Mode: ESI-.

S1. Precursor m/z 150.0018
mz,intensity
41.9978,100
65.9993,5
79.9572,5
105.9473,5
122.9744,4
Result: Candidate ion formulas, none certain: C7H4NOS-, score 0.82. If right, neutral C7H5NOS, [M-H]-. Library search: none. Retention 9.6 min.

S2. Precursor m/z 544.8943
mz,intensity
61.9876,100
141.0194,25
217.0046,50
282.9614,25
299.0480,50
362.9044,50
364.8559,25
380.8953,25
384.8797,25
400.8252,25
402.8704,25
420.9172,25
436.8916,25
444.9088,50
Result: No confident formula. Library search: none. Retention 9.6 min.

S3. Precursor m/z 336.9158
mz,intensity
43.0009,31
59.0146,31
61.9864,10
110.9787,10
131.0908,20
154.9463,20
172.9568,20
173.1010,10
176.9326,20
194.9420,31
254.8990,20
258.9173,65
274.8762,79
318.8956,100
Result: Small ions: 59.0146 C2H3O2-. No confident formula. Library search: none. Retention 9.6 min.

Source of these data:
Source: Haliotis discus hannai
MS platform: ABI Sciex 5600 TripleTOF
Method: negative ion mode, HILIC
Treatment: 31 °C acute heat for 3 hours
Material: hepatopancreas
Acclimation: 30 °C for 62 days
Sample: chromatography: HILIC; Acquity UPLC BEH Amide (100 x 2.1mm, 1.7µm); heat exposure: group H exposure to 31°C for 3hours
Dataset: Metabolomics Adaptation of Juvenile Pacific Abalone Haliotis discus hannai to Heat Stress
